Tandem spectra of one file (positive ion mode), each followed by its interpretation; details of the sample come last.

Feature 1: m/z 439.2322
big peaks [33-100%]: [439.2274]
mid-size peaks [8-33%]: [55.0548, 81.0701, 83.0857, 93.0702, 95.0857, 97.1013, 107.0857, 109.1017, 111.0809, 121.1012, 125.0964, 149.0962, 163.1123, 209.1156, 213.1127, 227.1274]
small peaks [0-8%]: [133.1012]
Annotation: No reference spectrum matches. Ranked ion formulas (unconfirmed): C23H35O8+ (95% of fragment height). Small ions: 149.0962 C10H13O+, 125.0964 C8H13O+, 121.1012 C9H13+, 107.0857 C8H11+, 83.0857 C6H11+. It comes off at 4.7 min.

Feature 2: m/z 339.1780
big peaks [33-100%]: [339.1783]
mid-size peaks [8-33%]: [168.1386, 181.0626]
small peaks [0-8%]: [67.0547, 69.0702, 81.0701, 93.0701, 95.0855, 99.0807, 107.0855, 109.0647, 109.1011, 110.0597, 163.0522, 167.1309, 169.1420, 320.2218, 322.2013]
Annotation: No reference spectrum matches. No formula scored well. Small ions: 168.1386 C10H18NO+, 107.0855 C8H11+, 95.0855 C7H11+, 93.0701 C7H9+, 81.0701 C6H9+. It comes off at 4.7 min.

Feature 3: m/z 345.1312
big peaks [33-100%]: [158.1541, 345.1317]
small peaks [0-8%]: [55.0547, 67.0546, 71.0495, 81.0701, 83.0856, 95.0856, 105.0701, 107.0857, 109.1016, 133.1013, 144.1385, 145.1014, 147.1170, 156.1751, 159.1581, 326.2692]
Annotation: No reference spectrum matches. No formula scored well. Small ions: 158.1541 C9H20NO+, 107.0857 C8H11+, 95.0856 C7H11+, 83.0856 C6H11+, 81.0701 C6H9+. It comes off at 4.7 min.

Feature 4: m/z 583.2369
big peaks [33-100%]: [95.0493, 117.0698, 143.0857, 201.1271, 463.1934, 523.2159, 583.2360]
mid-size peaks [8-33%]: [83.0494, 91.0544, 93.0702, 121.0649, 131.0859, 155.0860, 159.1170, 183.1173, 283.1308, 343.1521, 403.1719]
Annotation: Tentative composition C26H40NaO13+. It comes off at 4.8 min.

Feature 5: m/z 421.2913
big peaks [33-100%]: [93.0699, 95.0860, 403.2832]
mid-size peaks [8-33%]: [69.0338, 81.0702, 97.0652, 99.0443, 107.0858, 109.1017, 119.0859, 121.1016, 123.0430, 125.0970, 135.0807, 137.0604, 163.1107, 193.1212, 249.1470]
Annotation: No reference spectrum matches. Ranked ion formulas (unconfirmed): C23H42NaO5+ (82% of fragment height). Small ions: 119.0859 C9H11+, 107.0858 C8H11+, 95.0860 C7H11+, 93.0699 C7H9+, 81.0702 C6H9+. It comes off at 4.8 min.

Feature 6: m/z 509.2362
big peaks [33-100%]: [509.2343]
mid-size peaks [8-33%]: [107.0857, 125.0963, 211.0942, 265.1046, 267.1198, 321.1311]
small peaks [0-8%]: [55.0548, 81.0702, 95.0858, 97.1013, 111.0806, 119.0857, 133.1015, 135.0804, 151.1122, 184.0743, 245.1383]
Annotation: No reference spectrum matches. No formula scored well. Small ions: 151.1122 C10H15O+, 135.0804 C9H11O+, 125.0963 C8H13O+, 107.0857 C8H11+, 95.0858 C7H11+. It comes off at 4.8 min.

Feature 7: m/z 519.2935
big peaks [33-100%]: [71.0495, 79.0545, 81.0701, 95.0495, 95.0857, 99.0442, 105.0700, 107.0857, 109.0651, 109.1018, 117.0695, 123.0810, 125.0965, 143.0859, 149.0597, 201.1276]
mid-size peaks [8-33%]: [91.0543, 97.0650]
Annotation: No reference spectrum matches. Ranked ion formulas (unconfirmed): C29H43O8+ (100% of fragment height). Small ions: 125.0965 C8H13O+, 107.0857 C8H11+, 99.0442 C5H7O2+, 95.0857 C7H11+, 71.0495 C4H7O+. It comes off at 4.8 min.

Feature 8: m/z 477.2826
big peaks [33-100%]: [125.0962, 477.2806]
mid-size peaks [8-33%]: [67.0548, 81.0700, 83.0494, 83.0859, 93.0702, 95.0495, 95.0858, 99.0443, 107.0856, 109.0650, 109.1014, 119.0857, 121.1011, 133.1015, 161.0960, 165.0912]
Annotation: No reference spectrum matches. Ranked ion formulas (unconfirmed): C25H42NaO7+ (100% of fragment height). Small ions: 125.0962 C8H13O+, 109.0650 C7H9O+, 107.0856 C8H11+, 95.0858 C7H11+, 93.0702 C7H9+. It comes off at 4.8 min.

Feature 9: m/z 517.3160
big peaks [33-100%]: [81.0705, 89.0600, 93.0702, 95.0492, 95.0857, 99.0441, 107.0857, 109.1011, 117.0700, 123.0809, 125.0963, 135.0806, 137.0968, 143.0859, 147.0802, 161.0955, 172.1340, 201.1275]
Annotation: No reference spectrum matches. No formula scored well. Small ions: 143.0859 C11H11+, 109.1011 C8H13+, 99.0441 C5H7O2+, 95.0857 C7H11+, 93.0702 C7H9+. It comes off at 4.8 min.

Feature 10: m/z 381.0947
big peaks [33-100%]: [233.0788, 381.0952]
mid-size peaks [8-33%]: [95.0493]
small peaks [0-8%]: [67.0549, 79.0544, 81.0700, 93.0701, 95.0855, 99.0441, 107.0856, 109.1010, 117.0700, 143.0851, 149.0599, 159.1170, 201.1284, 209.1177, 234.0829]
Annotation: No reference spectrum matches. Ranked ion formulas (unconfirmed): C14H22O10P+ (95% of fragment height); C19H18NaO7+ (95% of fragment height). Small ions: 107.0856 C8H11+, 95.0493 C6H7O+, 93.0701 C7H9+, 81.0700 C6H9+. It comes off at 4.8 min.

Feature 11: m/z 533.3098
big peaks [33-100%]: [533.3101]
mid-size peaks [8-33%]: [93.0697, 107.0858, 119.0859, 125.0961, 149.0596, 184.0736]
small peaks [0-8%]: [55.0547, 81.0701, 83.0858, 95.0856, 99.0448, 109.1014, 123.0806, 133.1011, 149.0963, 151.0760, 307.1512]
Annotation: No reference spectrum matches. No formula scored well. Small ions: 125.0961 C8H13O+, 119.0859 C9H11+, 107.0858 C8H11+, 95.0856 C7H11+, 93.0697 C7H9+. It comes off at 4.8 min.

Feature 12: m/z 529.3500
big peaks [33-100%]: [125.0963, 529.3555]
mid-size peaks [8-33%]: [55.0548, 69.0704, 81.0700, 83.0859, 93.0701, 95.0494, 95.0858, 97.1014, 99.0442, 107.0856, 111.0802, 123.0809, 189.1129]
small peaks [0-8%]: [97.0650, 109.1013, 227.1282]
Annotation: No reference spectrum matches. Ranked ion formulas (unconfirmed): C25H54O9P+ (96% of fragment height); C30H50NaO6+ (96% of fragment height). The first would be C25H53O9P as [M+H]+. Small ions: 125.0963 C8H13O+, 97.1014 C7H13+, 95.0858 C7H11+, 83.0859 C6H11+, 55.0548 C4H7+. It comes off at 4.8 min.

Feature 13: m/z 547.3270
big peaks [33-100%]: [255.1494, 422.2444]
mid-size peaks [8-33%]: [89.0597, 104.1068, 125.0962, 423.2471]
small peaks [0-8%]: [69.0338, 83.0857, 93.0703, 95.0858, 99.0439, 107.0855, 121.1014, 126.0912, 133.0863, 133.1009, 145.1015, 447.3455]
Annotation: Likely formula C32H42N4O4 ([M+H]+, ion C32H43N4O4+). A better scan would help confirm this. It comes off at 4.8 min.

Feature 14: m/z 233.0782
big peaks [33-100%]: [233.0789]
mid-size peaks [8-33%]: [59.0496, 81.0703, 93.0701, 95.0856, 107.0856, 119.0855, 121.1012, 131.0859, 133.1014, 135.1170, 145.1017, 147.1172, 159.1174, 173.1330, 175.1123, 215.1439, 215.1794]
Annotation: Tentative composition C11H14NaO4+. It comes off at 4.8 min.

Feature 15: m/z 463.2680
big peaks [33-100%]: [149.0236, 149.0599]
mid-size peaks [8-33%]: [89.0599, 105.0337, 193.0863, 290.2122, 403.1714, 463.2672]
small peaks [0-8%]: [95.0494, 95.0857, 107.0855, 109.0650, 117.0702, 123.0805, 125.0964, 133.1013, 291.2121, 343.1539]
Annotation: Tentative composition C24H40NaO7+. This ion alone may not settle the call. It comes off at 4.9 min.

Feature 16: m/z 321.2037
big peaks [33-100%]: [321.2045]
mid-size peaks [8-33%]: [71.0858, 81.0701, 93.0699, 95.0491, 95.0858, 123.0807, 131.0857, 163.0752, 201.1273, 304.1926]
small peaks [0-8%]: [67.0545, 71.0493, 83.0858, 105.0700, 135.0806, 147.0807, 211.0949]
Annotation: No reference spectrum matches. No formula scored well. Small ions: 123.0807 C8H11O+, 95.0858 C7H11+, 93.0699 C7H9+, 81.0701 C6H9+, 71.0858 C5H11+. It comes off at 4.9 min.

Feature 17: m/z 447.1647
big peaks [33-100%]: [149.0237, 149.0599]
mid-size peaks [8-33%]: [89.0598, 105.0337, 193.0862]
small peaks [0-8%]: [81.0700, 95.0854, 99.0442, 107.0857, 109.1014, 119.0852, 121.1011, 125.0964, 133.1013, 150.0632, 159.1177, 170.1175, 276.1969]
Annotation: Tentative composition C23H27O9+. It comes off at 4.9 min.

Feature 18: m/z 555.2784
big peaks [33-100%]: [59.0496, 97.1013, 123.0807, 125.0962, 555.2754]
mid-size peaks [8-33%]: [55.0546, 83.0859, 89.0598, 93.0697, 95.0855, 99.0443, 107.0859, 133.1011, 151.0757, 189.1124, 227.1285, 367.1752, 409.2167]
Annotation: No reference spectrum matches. No formula scored well. Small ions: 125.0962 C8H13O+, 123.0807 C8H11O+, 97.1013 C7H13+, 95.0855 C7H11+, 59.0496 C3H7O+. It comes off at 4.9 min.

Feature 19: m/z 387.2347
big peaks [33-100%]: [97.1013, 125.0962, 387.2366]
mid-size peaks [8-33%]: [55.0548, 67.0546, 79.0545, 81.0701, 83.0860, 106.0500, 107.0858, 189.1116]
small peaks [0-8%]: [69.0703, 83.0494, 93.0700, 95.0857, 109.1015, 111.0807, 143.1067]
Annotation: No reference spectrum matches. Ranked ion formulas (unconfirmed): C18H36NaO7+ (88% of fragment height). Small ions: 125.0962 C8H13O+, 107.0858 C8H11+, 97.1013 C7H13+, 83.0860 C6H11+, 55.0548 C4H7+. It comes off at 4.9 min.

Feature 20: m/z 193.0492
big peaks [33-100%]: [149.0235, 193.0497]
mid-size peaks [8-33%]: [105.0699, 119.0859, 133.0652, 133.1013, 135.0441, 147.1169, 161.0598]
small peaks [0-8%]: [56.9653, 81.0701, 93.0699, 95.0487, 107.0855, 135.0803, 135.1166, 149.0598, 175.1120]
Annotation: Ion formula C10H9O4+; adduct and structure open. A better scan would help confirm this. It comes off at 4.9 min.

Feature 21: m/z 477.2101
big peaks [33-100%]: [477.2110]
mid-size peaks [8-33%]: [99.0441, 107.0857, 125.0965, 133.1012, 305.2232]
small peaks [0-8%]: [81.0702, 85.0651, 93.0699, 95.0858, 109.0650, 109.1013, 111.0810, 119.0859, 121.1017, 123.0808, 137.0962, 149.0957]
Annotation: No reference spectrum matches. No formula scored well. Small ions: 133.1012 C10H13+, 125.0965 C8H13O+, 107.0857 C8H11+, 99.0441 C5H7O2+, 95.0858 C7H11+. It comes off at 4.9 min.

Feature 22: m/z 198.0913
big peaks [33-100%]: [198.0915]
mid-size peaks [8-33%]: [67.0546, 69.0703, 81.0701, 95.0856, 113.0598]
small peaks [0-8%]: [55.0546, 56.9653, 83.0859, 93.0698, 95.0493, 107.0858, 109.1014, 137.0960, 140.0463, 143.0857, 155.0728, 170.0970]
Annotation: Tentative composition C13H12NO+. The call may need more than this one scan. It comes off at 4.9 min.

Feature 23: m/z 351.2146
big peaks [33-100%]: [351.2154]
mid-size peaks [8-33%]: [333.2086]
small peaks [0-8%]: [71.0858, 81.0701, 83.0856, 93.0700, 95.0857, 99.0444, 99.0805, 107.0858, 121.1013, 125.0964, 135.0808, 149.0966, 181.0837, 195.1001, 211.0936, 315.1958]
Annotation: Tentative composition C18H32NaO5+. The call may need more than this one scan. It comes off at 4.9 min.

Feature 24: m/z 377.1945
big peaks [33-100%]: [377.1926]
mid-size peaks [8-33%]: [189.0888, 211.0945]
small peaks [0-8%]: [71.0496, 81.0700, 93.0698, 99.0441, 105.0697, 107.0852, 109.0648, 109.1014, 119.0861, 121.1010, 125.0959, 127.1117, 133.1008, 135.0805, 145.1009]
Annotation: Tentative composition C19H30NaO6+. This ion alone may not settle the call. It comes off at 5.0 min.

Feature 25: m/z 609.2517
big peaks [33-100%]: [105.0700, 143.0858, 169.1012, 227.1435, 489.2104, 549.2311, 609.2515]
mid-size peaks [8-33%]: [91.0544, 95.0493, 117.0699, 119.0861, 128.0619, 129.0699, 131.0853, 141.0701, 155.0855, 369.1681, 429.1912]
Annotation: Likely formula C28H42O13 ([M+Na]+, ion C28H42NaO13+). It comes off at 5.0 min.

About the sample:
Species: Homo sapiens
Instrument: Q Exactive
Preparation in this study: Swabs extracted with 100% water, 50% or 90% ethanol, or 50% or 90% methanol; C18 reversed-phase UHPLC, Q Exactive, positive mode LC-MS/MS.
Run details: swab type: S3; extract: 50% methanol; material: feces; method: C18 RP-UHPLC Q Exactive positive
Project: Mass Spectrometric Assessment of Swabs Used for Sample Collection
